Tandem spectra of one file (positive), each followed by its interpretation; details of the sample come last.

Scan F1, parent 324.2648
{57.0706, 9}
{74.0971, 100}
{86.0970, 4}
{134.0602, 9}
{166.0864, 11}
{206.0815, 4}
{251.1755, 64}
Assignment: Tentative formulas, best first: C18H34N3O2+, score 0.82. If right, neutral C18H33N3O2, [M+H]+. Assuming C18H34N3O2+: main product ions: 251.1755 C14H23N2O2+, 166.0864 C9H12NO2+, 134.0602 C8H8NO+, 86.0970 C5H12N+, 74.0971 C4H12N+, 57.0706 C4H9+. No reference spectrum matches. Eluted at 322 s.

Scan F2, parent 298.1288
{74.0971, 13} (C4H12N+)
{103.0396, 5} (C4H7O3+)
{106.0659, 4} (C7H8N+)
{120.0812, 4}
{133.0649, 9} (C9H9O+)
{134.0593, 24}
{134.0690, 7}
{178.0863, 100} (C10H12NO2+)
{280.0924, 4}
Assignment: Best ion formula, uncertain: C14H20NO6+. Estimated probability 0.68. Eluted at 322 s.
Ranked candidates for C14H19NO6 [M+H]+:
  1-[4-(1-acetyloxyethoxy)-3-aminophenoxy]ethyl acetate, CC(=O)OC(C)Oc1ccc(OC(C)OC(C)=O)c(N)c1 (0.10)
  COc1ccc(C=NC2C(O)OC(CO)C(O)C2O)cc1 (0.05)
  CNc1ccccc1C(=O)OC1OC(C)C(O)C(O)C1O (0.04)
  other (0.81)

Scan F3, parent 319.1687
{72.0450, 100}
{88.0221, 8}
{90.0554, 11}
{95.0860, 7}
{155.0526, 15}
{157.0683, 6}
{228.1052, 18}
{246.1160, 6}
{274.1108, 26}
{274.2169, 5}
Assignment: Mass differences fit C2H7N to 274.1108, C3H9NO2 to 228.1052. Tentative formulas, best first: C14H27N2O4S+, score 0.78. If right, neutral C14H26N2O4S, [M+H]+. Assuming C14H27N2O4S+: fragments: 274.1108 C12H20NO4S+, 246.1160 C11H20NO3S+, 228.1052 C11H18NO2S+, 157.0683 C8H13OS+, 155.0526 C8H11OS+, 95.0860 C7H11+, 90.0554 C3H8NO2+, 88.0221 C3H6NS+, 72.0450 C3H6NO+. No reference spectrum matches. Eluted at 328 s.

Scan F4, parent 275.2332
{57.0705, 11} (C4H9+)
{72.0449, 39} (C3H6NO+)
{73.0482, 8}
{74.0970, 100} (C4H12N+)
{81.0705, 8} (C6H9+)
{86.0970, 22} (C5H12N+)
{93.0703, 12} (C7H9+)
{95.0860, 8} (C7H11+)
{105.0700, 7} (C8H9+)
{107.0861, 8} (C8H11+)
{111.0809, 8} (C7H11O+)
{112.0761, 27} (C6H10NO+)
{130.0866, 55} (C6H12NO2+)
{134.0599, 12}
{134.0967, 7} (C9H12N+)
{146.0602, 10}
{147.0442, 10}
{174.0553, 17}
{190.0864, 74}
{202.1434, 19}
{230.1176, 93}
{258.1502, 10}
Assignment: Best ion formula, uncertain: C14H31N2O3+. Estimated probability 0.51. Eluted at 326 s.

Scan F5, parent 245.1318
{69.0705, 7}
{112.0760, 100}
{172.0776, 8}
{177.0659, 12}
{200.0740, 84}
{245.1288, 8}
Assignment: Mass differences fit C2H7N to 200.0740. Fragments with one fitting formula: 112.0760 C6H10NO+, 69.0705 C5H9+. Formula: undetermined. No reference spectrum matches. Eluted at 329 s.

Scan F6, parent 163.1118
{80.9456, 31}
{91.0547, 34} (C7H7+ (C4H8O lost))
{93.0704, 4} (C7H9+ (C4H6O lost))
{98.9559, 9}
{105.0702, 21} (C8H9+ (C3H6O lost))
{107.0858, 11} (C8H11+ (C3H4O lost))
{116.0623, 9}
{116.9664, 43}
{117.0700, 3}
{119.0857, 5} (C9H11+ (C2H4O lost))
{121.0649, 6} (C8H9O+ (C3H6 lost))
{121.1009, 4}
{129.0700, 8} (C10H9+ (CH6O lost))
{131.0856, 63} (C10H11+ (CH4O lost))
{133.0650, 5} (C9H9O+ (C2H6 lost))
{133.1013, 35} (C10H13+ (CH2O lost))
{135.0805, 12} (C9H11O+ (C2H4 lost))
{139.9821, 100}
{145.1013, 4}
{147.0801, 4}
{148.0883, 17} (C10H12O+•)
{163.1114, 63} (C11H15O+ (precursor))
Assignment: Best ion formula, uncertain: C11H15O+. Estimated probability 0.84. Eluted at 329 s.

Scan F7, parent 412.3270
{57.0342, 5} (C3H5O+)
{57.0705, 6} (C4H9+)
{59.0498, 100} (C3H7O+)
{74.0970, 43}
{117.0913, 27} (C6H13O2+)
{175.1328, 7} (C9H19O3+)
{220.9386, 5}
Assignment: Best ion formula, uncertain: C20H46NO7+. The call may need more than this one scan. Estimated probability 0.73. Eluted at 330 s.

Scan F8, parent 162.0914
{55.0186, 23} (C3H3O+)
{68.0501, 7} (C4H6N+ (C6H6O lost))
{69.0341, 3} (C4H5O+ (C6H7N lost))
{73.0290, 3}
{105.0702, 4} (C8H9+ (C2H3NO lost))
{106.0655, 9} (C7H8N+ (C3H4O lost))
{108.0811, 41} (C7H10N+ (C3H2O lost))
{119.0733, 3}
{120.0446, 5} (C7H6NO+ (C3H6 lost))
{120.0810, 53} (C8H10N+ (C2H2O lost))
{134.0966, 9} (C9H12N+ (CO lost))
{138.9861, 3}
{144.0809, 5} (C10H10N+ (H2O lost))
{162.0913, 100} (C10H12NO+ (precursor))
Assignment: Ion C10H12NO+, likely [M+H]+ of C10H11NO; structure open. Estimated probability 0.74. Eluted at 332 s.
Ranked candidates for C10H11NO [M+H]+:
  N-methyl-N-phenylprop-2-enamide, C=CC(=O)N(C)c1ccccc1 (0.39)
  other (0.61)

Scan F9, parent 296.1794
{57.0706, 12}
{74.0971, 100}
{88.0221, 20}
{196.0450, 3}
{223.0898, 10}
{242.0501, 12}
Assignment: Fragments with one fitting formula: 74.0971 C4H12N+. Tentative formulas, best first: C15H26N3OS+, score 0.39. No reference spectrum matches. Eluted at 325 s.

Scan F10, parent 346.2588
{57.0706, 7} (C4H9+)
{69.0341, 16} (C4H5O+)
{70.0374, 6}
{72.0451, 10} (C3H6NO+)
{74.0971, 100} (C4H12N+)
{191.1063, 3}
{273.1625, 4}
Assignment: Ion C18H36NO5+, likely [M+H]+ of C18H35NO5; structure open. Estimated probability 0.83. Eluted at 330 s.

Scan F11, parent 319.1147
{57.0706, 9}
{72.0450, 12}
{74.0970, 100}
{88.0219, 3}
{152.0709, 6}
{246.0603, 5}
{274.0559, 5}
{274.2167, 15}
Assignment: Fragments with one fitting formula: 152.0709 C8H10NO2+, 74.0970 C4H12N+, 72.0450 C3H6NO+. Formula: undetermined. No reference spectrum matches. Eluted at 325 s.

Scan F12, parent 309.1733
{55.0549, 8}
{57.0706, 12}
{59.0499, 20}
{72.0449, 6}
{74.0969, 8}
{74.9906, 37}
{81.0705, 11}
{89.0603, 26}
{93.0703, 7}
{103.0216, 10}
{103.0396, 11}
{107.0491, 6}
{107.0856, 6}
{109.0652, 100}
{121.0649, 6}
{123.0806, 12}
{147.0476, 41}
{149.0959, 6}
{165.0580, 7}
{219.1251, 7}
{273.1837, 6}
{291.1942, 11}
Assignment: Tentative formulas, best first: C14H29O5S+, score 0.64. If right, neutral C14H28O5S, [M+H]+. Assuming C14H29O5S+: fragment formulas: 165.0580 C6H13O3S+, 149.0959 C10H13O+, 147.0476 C6H11O2S+, 123.0806 C8H11O+, 121.0649 C8H9O+, 109.0652 C7H9O+, 107.0856 C8H11+, 107.0491 C7H7O+, 103.0396 C4H7O3+, 103.0216 C4H7OS+, 93.0703 C7H9+, 89.0603 C4H9O2+, 81.0705 C6H9+, 74.9906 C2H3OS+, 59.0499 C3H7O+, 57.0706 C4H9+, 55.0549 C4H7+. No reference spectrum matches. Eluted at 323 s.

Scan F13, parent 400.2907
{55.0550, 6} (C4H7+)
{57.0706, 12} (C4H9+ from *CCCC)
{73.0654, 5} (C4H9O+ from *OCCCC)
{74.0971, 5}
{83.0861, 4}
{89.0602, 100} (C4H9O2+ from *CCOCCO)
{101.0965, 18} (C6H13O+ from *CCOCCCC)
{117.0913, 3}
{133.0861, 30} (C6H13O3+ from *CCOCCOCCO)
{145.1224, 12} (C8H17O2+ from *CCOCCOCCCC)
{177.1122, 7} (C8H17O4+ from *CCOCCOCCOCCO)
Assignment: [M+NH4]+ of C18H38O8, probably CCCCOCCOCCOCCOCCOCCOCCOCCO. Class: Organooxygen compounds. Estimated probability 0.72. Eluted at 327 s.
Ranked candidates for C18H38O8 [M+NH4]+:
  CCCCOCCOCCOCCOCCOCCOCCOCCO (0.72)
  other (0.28)

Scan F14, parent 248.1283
{55.0549, 10} (C4H7+)
{72.0450, 4}
{83.0861, 37} (C6H11+ from *C1CCCCC1)
{100.1125, 17} (C6H14N+ from *NC1CCCCC1)
{112.0760, 3}
{130.0289, 9}
{148.0393, 100} (C8H6NO2+)
{149.0234, 86} (C8H5O3+ from *C(=O)c1ccccc1C(=O)O)
{230.1176, 16} (C14H16NO2+ (H2O lost))
{248.1277, 4} (C14H18NO3+ (precursor))
Assignment: [M+H]+ of C14H17NO3, probably 2-(cyclohexylcarbamoyl)benzoic acid, O=C(O)c1ccccc1C(=O)NC1CCCCC1. Estimated probability 0.76. Eluted at 324 s.
Ranked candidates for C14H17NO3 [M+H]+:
  2-(cyclohexylcarbamoyl)benzoic acid, O=C(O)c1ccccc1C(=O)NC1CCCCC1 (0.76)
  other (0.24)

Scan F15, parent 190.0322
{72.0450, 7}
{134.0600, 3}
{145.0283, 1}
{147.0443, 6}
{148.0216, 19} (C8H6NS+ (C2H2O lost))
{162.0373, 31} (C9H8NS+ (CO lost))
{166.9807, 1}
{167.0556, 3}
{169.0352, 1}
{172.9552, 2}
{190.0322, 100} (C10H8NOS+ (precursor))
Assignment: Best ion formula, uncertain: C10H8NOS+. Estimated probability 0.85. Eluted at 326 s.

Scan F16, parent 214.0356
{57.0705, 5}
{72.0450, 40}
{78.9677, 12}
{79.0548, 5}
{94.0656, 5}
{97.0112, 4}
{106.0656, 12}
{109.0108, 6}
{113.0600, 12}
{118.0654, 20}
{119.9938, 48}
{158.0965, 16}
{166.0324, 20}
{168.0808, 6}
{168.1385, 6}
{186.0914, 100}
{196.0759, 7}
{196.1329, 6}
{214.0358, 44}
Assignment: Mass differences fit CH4S to 166.0324. Fragments with one fitting formula: 72.0450 C3H6NO+. Formula: undetermined. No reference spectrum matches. Eluted at 332 s.

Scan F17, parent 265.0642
{56.0501, 10} (C3H6N+)
{69.0705, 5} (C5H9+)
{70.0295, 11} (C3H4NO+)
{80.0498, 12} (C5H6N+)
{81.0703, 5} (C6H9+)
{93.0578, 78} (C6H7N+•)
{94.0656, 66} (C6H8N+)
{95.0860, 4}
{103.0393, 6} (C4H7O3+)
{104.9830, 7}
{108.0447, 46} (C6H6NO+)
{109.0526, 85} (C6H7NO+•)
{119.0861, 5} (C9H11+)
{121.1015, 5} (C9H13+)
{122.0714, 7}
{124.0395, 92} (C6H6NO2+)
{141.0421, 100} (C6H7NO3+•)
{145.1009, 5} (C11H13+)
{167.9939, 4}
{172.0063, 67} (C6H6NO3S+ (C6H7N lost))
{180.1026, 5}
{265.0642, 95} (C12H13N2O3S+ (precursor))
Assignment: [M+H]+ of C12H12N2O3S; a weak lead is 3-amino-4-hydroxy-N-phenylbenzenesulfonamide, Nc1cc(S(=O)(=O)Nc2ccccc2)ccc1O or something close to it. Estimated probability 0.51. Eluted at 333 s.
Ranked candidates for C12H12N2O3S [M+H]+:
  3-amino-4-hydroxy-N-phenylbenzenesulfonamide, Nc1cc(S(=O)(=O)Nc2ccccc2)ccc1O (0.15)
  4-amino-3-hydroxy-N-phenylbenzenesulfonamide, Nc1ccc(S(=O)(=O)Nc2ccccc2)cc1O (0.05)
  other (0.80)

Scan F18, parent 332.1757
{72.0450, 8} (C3H6NO+)
{74.0971, 23} (C4H12N+)
{95.0498, 5} (C6H7O+)
{104.0499, 69} (C7H6N+)
{108.0812, 43} (C7H10N+)
{122.0603, 41} (C7H8NO+)
{132.0809, 8} (C9H10N+)
{160.0756, 6} (C10H10NO+)
{198.0916, 7} (C13H12NO+)
{199.0871, 5} (C12H11N2O+)
{213.1027, 8} (C13H13N2O+)
{214.1101, 99} (C13H14N2O+•)
{225.1021, 49} (C14H13N2O+)
{226.1109, 12} (C14H14N2O+•)
{227.1180, 7} (C14H15N2O+)
{229.1338, 100} (C14H17N2O+)
{259.0580, 4}
{301.1328, 12}
{304.1808, 8} (C20H22N3+ (CO lost))
{316.1458, 6} (C20H18N3O+ (CH4 lost))
{317.1533, 9}
{332.1767, 90} (C21H22N3O+ (precursor))
Assignment: Ion C21H22N3O+, likely [M+H]+ of C21H21N3O; structure open. Estimated probability 0.82. Eluted at 330 s.

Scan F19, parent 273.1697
{67.0548, 20} (C5H7+)
{69.0704, 9} (C5H9+)
{72.0450, 83}
{79.0547, 19} (C6H7+)
{81.0339, 11} (C5H5O+)
{85.0288, 13} (C4H5O2+)
{93.0703, 15} (C7H9+)
{95.0861, 26} (C7H11+)
{107.0494, 20} (C7H7O+)
{107.0856, 9} (C8H11+)
{109.1015, 16} (C8H13+)
{121.0646, 10} (C8H9O+)
{135.0439, 9} (C8H7O2+)
{151.1115, 13} (C10H15O+)
{153.0547, 14}
{155.1074, 11} (C9H15O2+)
{191.1431, 75} (C13H19O+ (CH6O4 lost))
{195.1380, 31} (C12H19O2+ (C2H6O3 lost))
{219.1380, 46} (C14H19O2+ (3 H2O lost))
{237.1486, 100} (C14H21O3+ (2 H2O lost))
{249.9646, 13}
{267.0248, 10}
Assignment: Ion C14H25O5+, likely [M+H]+ of C14H24O5; structure open. Estimated probability 0.88. Eluted at 332 s.

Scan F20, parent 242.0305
{57.0342, 4} (C3H5O+)
{167.9937, 100} (C7H6NS2+ (C3H6O2 lost))
{206.0094, 6} (C10H8NS2+ (2 H2O lost))
{224.0199, 16} (C10H10NOS2+ (H2O lost))
{242.0304, 25} (C10H12NO2S2+ (precursor))
Assignment: [M+H]+ of C10H11NO2S2; best candidate, uncertain: 3-(1,3-benzothiazol-2-ylsulfanyl)propane-1,2-diol, OCC(O)CSc1nc2ccccc2s1. Estimated probability 0.69. Eluted at 323 s.
Ranked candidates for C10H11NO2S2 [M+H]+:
  3-(1,3-benzothiazol-2-ylsulfanyl)propane-1,2-diol, OCC(O)CSc1nc2ccccc2s1 (0.69)
  other (0.31)

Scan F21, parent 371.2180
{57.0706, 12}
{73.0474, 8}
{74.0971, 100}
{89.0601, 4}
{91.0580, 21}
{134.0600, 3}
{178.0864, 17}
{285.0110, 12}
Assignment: Fragments with one fitting formula: 74.0971 C4H12N+. Tentative formulas, best first: C18H31N2O6+, score 0.25. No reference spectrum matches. Eluted at 322 s.

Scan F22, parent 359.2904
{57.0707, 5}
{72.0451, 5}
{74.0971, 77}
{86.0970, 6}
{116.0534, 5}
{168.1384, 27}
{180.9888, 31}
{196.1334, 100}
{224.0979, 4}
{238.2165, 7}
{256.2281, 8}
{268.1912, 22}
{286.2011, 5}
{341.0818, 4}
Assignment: Fragments with one fitting formula: 168.1384 C10H18NO+, 86.0970 C5H12N+, 74.0971 C4H12N+, 72.0451 C3H6NO+. Formula: undetermined. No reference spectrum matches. Eluted at 329 s.

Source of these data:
Mass spectrometer: Q Exactive HF
Study design: Exo-metabolomics of culture supernatant from iron oxidizing bacteria, compared with medium blanks. Supernatants were solid phase extracted and analysed by untargeted LC-MS/MS.
Preparation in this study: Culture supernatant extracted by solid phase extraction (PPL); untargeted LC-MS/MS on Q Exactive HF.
Extract: solid phase extraction (PPL)
Material: culture supernatant
Title: Iron Oxidizing Bacteria Exo-Metabolomics
Tags: Non-targeted Metabolomics, Iron Oxidizing Bacteria, Exo-Metabolome
